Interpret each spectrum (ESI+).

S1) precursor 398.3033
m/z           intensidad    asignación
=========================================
357.2784      100           C24H37O2+ (loss of C2H3N)
339.2679      61            C24H35O+ (loss of C2H5NO)
321.2570      31            C24H33+ (loss of C2H7NO2)
175.1482      19            C13H19+
243.2107      17            C18H27+
229.1952      17            C17H25+
195.1379      16            C12H19O2+
189.1637      16            C14H21+
215.1794      16            C16H23+
149.1326      15            C11H17+
161.1328      13            C12H17+
135.1169      13            C10H15+
81.0699       13            C6H9+
147.1167      12            C11H15+
203.1791      11            C15H23+
95.0855       11            C7H11+
181.1225      11            C11H17O2+
201.1636      10            C15H21+
What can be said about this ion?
Tentative composition C26H40NO2+. (p = 0.65). Retention time: 5.9 min.
Structure candidates for C26H43NO4 [M+H-2H2O]+, most likely first: CC(=O)NC1CC2CC(O)CCC2(C)C2CCC3(C)C(C(C)CCC(=O)O)CCC3C12 0.10; CC(=O)NC1CCC2(C)C(C1)CC(O)C1C2CCC2(C)C(C(C)CCC(=O)O)CCC12 (in silico) 0.07; none of these 0.83

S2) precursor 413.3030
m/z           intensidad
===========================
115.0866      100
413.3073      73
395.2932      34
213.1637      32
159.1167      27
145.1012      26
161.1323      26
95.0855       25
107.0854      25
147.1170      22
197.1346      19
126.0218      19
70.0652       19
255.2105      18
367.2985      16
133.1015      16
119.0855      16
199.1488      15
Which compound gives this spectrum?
Losses from the precursor: H2O to 395.2932, CH2O2 to 367.2985. Small ions: 161.1323 C12H17+, 159.1167 C12H15+, 147.1170 C11H15+, 145.1012 C11H13+, 133.1015 C10H13+, 119.0855 C9H11+, 115.0866 C5H11N2O+, 107.0854 C8H11+, 95.0855 C7H11+, 70.0652 C4H8N+. Often a marker: 70.0652 (proline immonium); isomers are possible. Formula: undetermined. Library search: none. Retention time: 5.9 min.

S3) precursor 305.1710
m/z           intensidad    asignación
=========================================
305.1725      100           C16H26NaO4+ (precursor)
287.1616      90            C16H24NaO3+ (loss of H2O)
217.0747      30
199.0641      27
218.0787      6
181.1050      5
200.0678      5
180.1021      5
113.0597      3
81.0699       2
240.0914      2
123.1168      2
121.1020      2
135.1169      2
95.0861       2
181.0543      2
107.0854      2
Identity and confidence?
Tentative composition C16H26NaO4+. (p = 0.56). Retention time: 5.9 min.

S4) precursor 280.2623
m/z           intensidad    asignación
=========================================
280.2632      100           C18H34NO+ (precursor)
217.0495      40
81.0699       36            C6H9+
95.0855       33            C7H11+
67.0544       24            C5H7+
109.1012      19            C8H13+
250.2528      18            C17H32N+ (loss of CH2O)
262.2527      18            C18H32N+ (loss of H2O)
137.0598      14
199.0389      14
69.0700       13            C5H9+
121.1012      12            C9H13+
56.0498       12            C3H6N+
83.0855       11            C6H11+
107.0855      10            C8H11+
123.1167      10            C9H15+
93.0698       9             C7H9+
263.1639      9
What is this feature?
The ion is C18H34NO+. (p = 0.99). Retention time: 5.8 min.

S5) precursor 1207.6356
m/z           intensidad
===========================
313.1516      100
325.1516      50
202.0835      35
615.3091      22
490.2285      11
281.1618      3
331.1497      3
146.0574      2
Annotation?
Tentative composition C66H88N8NaO12+. (p = 0.58). Retention time: 5.8 min.
Structure candidates for C33H44N4O6 [2M+Na]+, most likely first: Urobilinogen, CCC1=C(C)C(Cc2[nH]c(Cc3[nH]c(CC4NC(=O)C(C)=C4CC)c(C)c3CCC(=O)O)c(CCC(=O)O)c2C)NC1=O 0.30; none of these 0.70

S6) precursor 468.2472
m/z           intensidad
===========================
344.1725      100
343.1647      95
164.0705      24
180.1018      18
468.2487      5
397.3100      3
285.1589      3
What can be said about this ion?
Ranked ion formulas (unconfirmed): C26H34N3O5+ 0.74. The first would be C26H33N3O5 as [M+H]+. Assuming C26H34N3O5+: fragment formulas: 343.1647 C19H23N2O4+, 180.1018 C10H14NO2+, 164.0705 C9H10NO2+. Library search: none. Retention time: 5.7 min.

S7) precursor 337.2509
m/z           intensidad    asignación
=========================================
337.2544      100           C24H33O+ (precursor)
180.1019      88
319.2430      46            C24H31+ (loss of H2O)
209.1327      23            C16H17+
227.1428      22            C16H19O+
309.2559      11
95.0855       10            C7H11+
107.0854      9             C8H11+
119.0857      8             C9H11+
81.0700       8             C6H9+
147.1168      8             C11H15+
145.1011      8             C11H13+
211.1481      8             C16H19+
109.1012      7             C8H13+
157.1011      7             C12H13+
303.1709      7
255.1739      7             C18H23O+ (loss of C6H10)
329.1170      7
Which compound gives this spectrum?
Tentative composition C24H33O+. A better scan would help confirm this. (p = 0.89). Retention time: 5.8 min.

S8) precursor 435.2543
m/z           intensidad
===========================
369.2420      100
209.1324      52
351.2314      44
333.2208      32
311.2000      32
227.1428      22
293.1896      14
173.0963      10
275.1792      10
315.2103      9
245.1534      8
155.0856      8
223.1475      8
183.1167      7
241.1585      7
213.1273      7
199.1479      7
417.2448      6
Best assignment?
Ranked ion formulas (unconfirmed): C25H39O4S+ 0.52. Assuming C25H39O4S+: main product ions: 417.2448 C25H37O3S+, 369.2420 C24H33O3+, 351.2314 C24H31O2+, 333.2208 C24H29O+, 315.2103 C24H27+, 311.2000 C21H27O2+, 245.1534 C16H21O2+, 241.1585 C17H21O+, 227.1428 C16H19O+, 223.1475 C17H19+, 213.1273 C15H17O+, 209.1324 C16H17+, 199.1479 C15H19+, 183.1167 C14H15+, 173.0963 C12H13O+, 155.0856 C12H11+. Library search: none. Retention time: 5.8 min.

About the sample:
Organism or sample type: Panthera tigris
Acquired on: Q Exactive
Preparation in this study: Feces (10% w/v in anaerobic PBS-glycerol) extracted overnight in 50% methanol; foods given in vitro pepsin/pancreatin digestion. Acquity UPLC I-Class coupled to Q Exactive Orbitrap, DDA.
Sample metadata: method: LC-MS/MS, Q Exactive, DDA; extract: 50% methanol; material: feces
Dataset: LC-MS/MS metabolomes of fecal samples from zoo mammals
Keywords: Feces
